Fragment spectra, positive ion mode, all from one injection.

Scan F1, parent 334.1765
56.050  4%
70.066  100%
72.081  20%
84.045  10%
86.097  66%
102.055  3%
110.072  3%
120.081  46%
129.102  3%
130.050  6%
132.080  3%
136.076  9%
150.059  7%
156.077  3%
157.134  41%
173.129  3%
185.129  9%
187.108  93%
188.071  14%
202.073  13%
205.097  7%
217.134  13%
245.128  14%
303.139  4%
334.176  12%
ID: Best ion formula, uncertain: C17H24N3O4+. (p = 0.66). Observed at 1.6 min.
Fragment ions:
- 334.176: precursor
- 245.128: C14H17N2O2+ (loss of C3H7NO2)
- 217.134: C13H17N2O+ (loss of C4H7NO3)
- 205.097: C11H13N2O2+ (loss of C6H11NO2)
- 188.071: C11H10NO2+ (loss of C6H14N2O2)
- 187.108: C8H15N2O3+ (loss of C9H9NO)
- 185.129: C9H17N2O2+ (loss of C8H7NO2)
- 157.134: C8H17N2O+ (loss of C9H7NO3)
- 136.076: C8H10NO+ (loss of C9H14N2O3)
- 130.050: C5H8NO3+
- 120.081: C8H10N+
- 86.097: C5H12N+
- 84.045: C4H6NO+
- 72.081: C4H10N+
- 70.066: C4H8N+

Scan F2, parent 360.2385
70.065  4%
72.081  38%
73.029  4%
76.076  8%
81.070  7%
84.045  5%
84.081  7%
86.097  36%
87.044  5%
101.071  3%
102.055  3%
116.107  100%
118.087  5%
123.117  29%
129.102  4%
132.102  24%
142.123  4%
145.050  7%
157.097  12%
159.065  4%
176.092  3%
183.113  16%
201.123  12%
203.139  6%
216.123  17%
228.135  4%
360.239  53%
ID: Best ion formula, uncertain: C18H34NO6+. (p = 0.56). Observed at 1.6 min.
Fragment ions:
- 360.239: precursor
- 216.123: C10H18NO4+ (loss of C8H16O2)
- 145.050: C6H9O4+
- 142.123: C8H16NO+
- 132.102: C6H14NO2+
- 123.117: C9H15+
- 118.087: C5H12NO2+
- 116.107: C6H14NO+
- 87.044: C4H7O2+
- 86.097: C5H12N+
- 84.081: C5H10N+
- 84.045: C4H6NO+
- 81.070: C6H9+
- 76.076: C3H10NO+
- 72.081: C4H10N+
- 70.065: C4H8N+

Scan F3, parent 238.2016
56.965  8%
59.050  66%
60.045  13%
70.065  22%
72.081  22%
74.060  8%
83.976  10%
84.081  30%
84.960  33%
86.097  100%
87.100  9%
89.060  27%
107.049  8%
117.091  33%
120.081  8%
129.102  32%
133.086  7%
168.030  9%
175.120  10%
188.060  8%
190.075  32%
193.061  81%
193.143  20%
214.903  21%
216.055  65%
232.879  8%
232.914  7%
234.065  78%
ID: Best ion formula, uncertain: C11H28NO4+. This scan alone may not settle the call. Observed at 1.6 min.

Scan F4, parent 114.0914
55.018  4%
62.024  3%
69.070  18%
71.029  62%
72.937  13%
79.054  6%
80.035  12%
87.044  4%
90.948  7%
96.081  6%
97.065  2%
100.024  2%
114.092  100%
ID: Best ion formula, uncertain: C6H12NO+. Observed at 1.6 min.

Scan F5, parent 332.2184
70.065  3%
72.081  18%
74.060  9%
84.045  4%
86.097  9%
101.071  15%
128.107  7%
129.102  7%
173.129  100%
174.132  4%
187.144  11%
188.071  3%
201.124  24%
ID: C15H30N3O5+; most likely C15H29N3O5 as [M+H]+. No structure assigned. (p = 0.98). Observed at 1.7 min.
Fragment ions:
- 201.124: C9H17N2O3+ (loss of C6H13NO2)
- 187.144: C9H19N2O2+ (loss of C6H11NO3)
- 173.129: C8H17N2O2+ (loss of C7H13NO3)
- 129.102: C6H13N2O+
- 128.107: C7H14NO+
- 101.071: C4H9N2O+
- 86.097: C5H12N+
- 74.060: C3H8NO+
- 72.081: C4H10N+
Possible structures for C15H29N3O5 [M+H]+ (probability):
- Thr-Val-Leu, CC(C)CC(NC(=O)C(NC(=O)C(N)C(C)O)C(C)C)C(=O)O, p=0.20
- Thr-Val-Ile, CCC(C)C(NC(=O)C(NC(=O)C(N)C(C)O)C(C)C)C(=O)O, p=0.14
- other, p=0.66

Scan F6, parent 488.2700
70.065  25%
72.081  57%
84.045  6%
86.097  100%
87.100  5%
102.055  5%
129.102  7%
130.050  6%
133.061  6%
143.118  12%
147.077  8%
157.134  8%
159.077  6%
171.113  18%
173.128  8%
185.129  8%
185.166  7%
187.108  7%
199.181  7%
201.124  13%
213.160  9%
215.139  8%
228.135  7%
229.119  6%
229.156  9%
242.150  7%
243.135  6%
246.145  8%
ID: Best ion formula, uncertain: C21H38N5O8+. (p = 0.68). Observed at 1.7 min.
Fragment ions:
- 246.145: C10H20N3O4+
- 243.135: C11H19N2O4+
- 242.150: C11H20N3O3+
- 229.156: C11H21N2O3+
- 229.119: C10H17N2O4+
- 228.135: C10H18N3O3+
- 215.139: C10H19N2O3+
- 213.160: C11H21N2O2+
- 201.124: C9H17N2O3+
- 199.181: C11H23N2O+
- 187.108: C8H15N2O3+
- 185.166: C10H21N2O+
- 185.129: C9H17N2O2+
- 173.128: C8H17N2O2+
- 171.113: C8H15N2O2+
- 159.077: C6H11N2O3+
- 157.134: C8H17N2O+
- 147.077: C5H11N2O3+
- 143.118: C7H15N2O+
- 133.061: C4H9N2O3+
- 130.050: C5H8NO3+
- 129.102: C6H13N2O+
- 102.055: C4H8NO2+
- 86.097: C5H12N+
- 84.045: C4H6NO+
- 72.081: C4H10N+
- 70.065: C4H8N+

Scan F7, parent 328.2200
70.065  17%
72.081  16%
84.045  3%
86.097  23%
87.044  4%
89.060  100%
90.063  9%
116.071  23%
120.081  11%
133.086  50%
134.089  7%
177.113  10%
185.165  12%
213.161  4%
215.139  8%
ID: Fragments with one fitting formula: 120.081 C8H10N+, 116.071 C5H10NO2+, 89.060 C4H9O2+, 86.097 C5H12N+, 72.081 C4H10N+, 70.065 C4H8N+. Commonly read as 89.060 (polyethylene glycol unit), 86.097 (leucine or isoleucine immonium), 70.065 (proline immonium), though other structures fit. Observed at 1.7 min.

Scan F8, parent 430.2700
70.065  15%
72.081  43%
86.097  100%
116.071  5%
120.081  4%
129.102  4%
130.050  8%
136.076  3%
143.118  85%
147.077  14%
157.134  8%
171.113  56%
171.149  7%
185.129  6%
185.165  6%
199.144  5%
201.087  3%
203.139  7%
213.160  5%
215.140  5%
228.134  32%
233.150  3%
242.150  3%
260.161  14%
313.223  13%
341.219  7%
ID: Fragments with one fitting formula: 147.077 C5H11N2O3+, 130.050 C5H8NO3+, 86.097 C5H12N+, 72.081 C4H10N+, 70.065 C4H8N+. Commonly read as 86.097 (leucine or isoleucine immonium), 70.065 (proline immonium), though other structures fit. Tentative formulas, best first: C24H36N3O4+ 0.38. Observed at 1.7 min.

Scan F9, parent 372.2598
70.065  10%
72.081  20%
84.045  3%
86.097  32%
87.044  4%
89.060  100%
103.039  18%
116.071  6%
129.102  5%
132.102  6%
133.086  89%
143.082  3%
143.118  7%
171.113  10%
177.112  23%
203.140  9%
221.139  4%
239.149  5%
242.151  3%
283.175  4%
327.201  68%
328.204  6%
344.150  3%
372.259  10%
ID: Best ion formula, uncertain: C16H38NO8+. Class: Organooxygen compounds. (p = 0.87). Observed at 1.7 min.
Fragment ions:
- 372.259: precursor
- 327.201: C14H31O8+ (loss of C2H7N)
- 283.175: C12H27O7+ (loss of C4H11NO)
- 239.149: C10H23O6+ (loss of C6H15NO2)
- 177.112: C8H17O4+ (loss of C8H21NO4)
- 133.086: C6H13O3+
- 103.039: C4H7O3+
- 89.060: C4H9O2+

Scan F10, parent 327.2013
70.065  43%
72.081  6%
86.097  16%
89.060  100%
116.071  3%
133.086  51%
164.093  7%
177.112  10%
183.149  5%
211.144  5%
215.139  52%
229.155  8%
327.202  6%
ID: Fragments with one fitting formula: 89.060 C4H9O2+, 86.097 C5H12N+, 72.081 C4H10N+, 70.065 C4H8N+. Commonly read as 89.060 (polyethylene glycol unit), 86.097 (leucine or isoleucine immonium), 70.065 (proline immonium), though other structures fit. Observed at 1.7 min.

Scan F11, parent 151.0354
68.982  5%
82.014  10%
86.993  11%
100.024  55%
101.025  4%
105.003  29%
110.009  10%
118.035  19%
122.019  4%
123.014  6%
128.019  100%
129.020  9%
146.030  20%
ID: Reads as magnesium adduct ion (MgC5H7N2O2+). (p = 0.79). Observed at 1.7 min.

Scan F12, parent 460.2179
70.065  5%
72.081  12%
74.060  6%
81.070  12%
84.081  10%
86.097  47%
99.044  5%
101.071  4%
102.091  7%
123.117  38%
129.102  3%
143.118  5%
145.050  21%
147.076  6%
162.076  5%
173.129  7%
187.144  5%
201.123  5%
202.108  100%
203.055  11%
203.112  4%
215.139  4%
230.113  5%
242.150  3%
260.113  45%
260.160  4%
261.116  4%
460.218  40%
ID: Best ion formula, uncertain: C25H31N3NaO4+. This scan alone may not settle the call. (p = 0.75). Observed at 1.7 min.
Fragment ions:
- 460.218: precursor
- 260.113: C12H17N2NaO3+•
- 230.113: C9H16N3O4+
- 203.055: C9H10NNaO3+•
- 202.108: C9H16NO4+
- 201.123: C9H17N2O3+
- 187.144: C9H19N2O2+
- 173.129: C8H17N2O2+
- 162.076: C6H12NO4+
- 147.076: C5H11N2O3+
- 145.050: C6H9O4+
- 143.118: C7H15N2O+
- 123.117: C9H15+
- 102.091: C5H12NO+
- 101.071: C4H9N2O+
- 99.044: C5H7O2+
- 86.097: C5H12N+
- 84.081: C5H10N+
- 81.070: C6H9+
- 74.060: C3H8NO+
- 72.081: C4H10N+
- 70.065: C4H8N+
Possible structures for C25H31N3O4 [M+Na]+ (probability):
- Dicoumaroyl Spermidine, O=C(C=Cc1ccc(O)cc1)NCCCCNCCCNC(=O)C=Cc1ccc(O)cc1, p=0.09
- O=C1CC(c2ccc(O)cc2)NCCCN(C(=O)C=Cc2ccc(O)cc2)CCCCN1, p=0.08
- Lunarine, O=C1CCC23C=CC(=O)NCCCCNCCCNC(=O)C=Cc4ccc(c2c4)OC3C1, p=0.05
- other, p=0.78

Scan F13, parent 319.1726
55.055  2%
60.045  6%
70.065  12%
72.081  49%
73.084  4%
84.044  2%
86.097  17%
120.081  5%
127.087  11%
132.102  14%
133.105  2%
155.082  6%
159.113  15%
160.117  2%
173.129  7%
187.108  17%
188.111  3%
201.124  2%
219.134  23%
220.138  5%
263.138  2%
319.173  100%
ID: Fragments with one fitting formula: 120.081 C8H10N+, 86.097 C5H12N+, 72.081 C4H10N+, 70.065 C4H8N+, 60.045 C2H6NO+. Commonly read as 86.097 (leucine or isoleucine immonium), 70.065 (proline immonium), though other structures fit. Observed at 1.8 min.

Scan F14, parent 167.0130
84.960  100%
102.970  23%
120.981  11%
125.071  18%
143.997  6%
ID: Reads as calcium adduct ion (CaC5H7N2O2+). (p = 0.65). Observed at 1.8 min.

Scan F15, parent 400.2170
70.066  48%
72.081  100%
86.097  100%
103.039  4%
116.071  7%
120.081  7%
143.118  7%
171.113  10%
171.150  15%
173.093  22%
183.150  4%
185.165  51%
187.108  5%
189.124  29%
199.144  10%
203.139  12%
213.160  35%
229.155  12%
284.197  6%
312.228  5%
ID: Best ion formula, uncertain: C16H34NO10+. Class: Carboxylic acids and derivatives. This scan alone may not settle the call. (p = 0.85). Observed at 1.8 min.
Fragment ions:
- 103.039: C4H7O3+

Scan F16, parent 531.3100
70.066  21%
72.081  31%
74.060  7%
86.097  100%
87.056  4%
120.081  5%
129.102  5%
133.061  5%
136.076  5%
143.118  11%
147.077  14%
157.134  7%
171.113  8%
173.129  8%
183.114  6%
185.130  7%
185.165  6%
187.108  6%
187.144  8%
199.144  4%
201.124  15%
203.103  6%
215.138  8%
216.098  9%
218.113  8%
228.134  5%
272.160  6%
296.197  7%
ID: Best ion formula, uncertain: C23H43N6O8+. This ion alone may not settle the call. (p = 0.54). Observed at 1.8 min.
Fragment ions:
- 296.197: C15H26N3O3+
- 272.160: C12H22N3O4+
- 228.134: C10H18N3O3+
- 218.113: C8H16N3O4+
- 216.098: C8H14N3O4+
- 203.103: C8H15N2O4+
- 201.124: C9H17N2O3+
- 199.144: C10H19N2O2+
- 187.144: C9H19N2O2+
- 187.108: C8H15N2O3+
- 185.165: C10H21N2O+
- 185.130: C9H17N2O2+
- 183.114: C9H15N2O2+
- 173.129: C8H17N2O2+
- 171.113: C8H15N2O2+
- 157.134: C8H17N2O+
- 147.077: C5H11N2O3+
- 143.118: C7H15N2O+
- 136.076: C8H10NO+
- 133.061: C4H9N2O3+
- 129.102: C6H13N2O+
- 120.081: C8H10N+
- 87.056: C3H7N2O+
- 86.097: C5H12N+
- 74.060: C3H8NO+
- 72.081: C4H10N+
- 70.066: C4H8N+

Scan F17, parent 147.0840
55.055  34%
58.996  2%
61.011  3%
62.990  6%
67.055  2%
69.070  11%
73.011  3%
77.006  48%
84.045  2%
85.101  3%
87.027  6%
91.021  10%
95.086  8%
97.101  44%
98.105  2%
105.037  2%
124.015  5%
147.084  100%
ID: C7H15OS+; most likely C7H14OS as [M+H]+. No structure assigned. (p = 0.85). Observed at 1.8 min.
Fragment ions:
- 147.084: precursor
- 97.101: C7H13+ (loss of H2OS)
- 95.086: C7H11+ (loss of H4OS)
- 91.021: C3H7OS+ (loss of C4H8)
- 87.027: C4H7S+ (loss of C3H8O)
- 85.101: C6H13+ (loss of CH2OS)
- 77.006: C2H5OS+ (loss of C5H10)
- 73.011: C3H5S+ (loss of C4H10O)
- 69.070: C5H9+ (loss of C2H6OS)
- 62.990: CH3OS+ (loss of C6H12)
- 61.011: C2H5S+ (loss of C5H10O)
- 58.996: C2H3S+ (loss of C5H12O)
- 55.055: C4H7+ (loss of C3H8OS)

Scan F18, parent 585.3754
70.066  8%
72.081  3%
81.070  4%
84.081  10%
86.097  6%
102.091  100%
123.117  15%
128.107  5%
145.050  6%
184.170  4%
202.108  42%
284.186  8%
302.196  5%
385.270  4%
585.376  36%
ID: Best ion formula, uncertain: C30H53N2O9+. (p = 0.69). Observed at 1.8 min.
Fragment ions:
- 585.376: precursor
- 302.196: C15H28NO5+
- 284.186: C15H26NO4+
- 202.108: C9H16NO4+
- 145.050: C6H9O4+
- 128.107: C7H14NO+
- 123.117: C9H15+
- 102.091: C5H12NO+
- 86.097: C5H12N+
- 84.081: C5H10N+
- 70.066: C4H8N+
Possible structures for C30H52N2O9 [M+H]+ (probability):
- CC1(C)CC(OC(=O)CCC(=O)OC2CC(C)(C)N(CCOC(=O)CCC(=O)O)C(C)(C)C2)CC(C)(C)N1CCO (in silico), p=0.10
- other, p=0.90

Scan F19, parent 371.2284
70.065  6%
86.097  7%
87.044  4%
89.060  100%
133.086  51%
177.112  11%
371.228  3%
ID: Likely Octaethylene glycol, OCCOCCOCCOCCOCCOCCOCCOCCO (C16H34O9, [M+H]+). Class: Organooxygen compounds. (p = 0.73). Observed at 1.8 min.
Fragment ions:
- 371.228: precursor
- 177.112: C8H17O4+ from *CCOCCOCCOCCO
- 133.086: C6H13O3+ from *CCOCCOCCO
- 89.060: C4H9O2+ from *CCOCCO
Possible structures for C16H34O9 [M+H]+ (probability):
- Octaethylene glycol, OCCOCCOCCOCCOCCOCCOCCOCCO, p=0.73
- other, p=0.27

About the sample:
Source given for the study: environmental samples
Mass spectrometer: Q Exactive
Preparation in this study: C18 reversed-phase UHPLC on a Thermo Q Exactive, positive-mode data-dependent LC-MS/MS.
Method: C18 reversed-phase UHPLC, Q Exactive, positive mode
Dataset: EMP 500 Metabolomics
Accession: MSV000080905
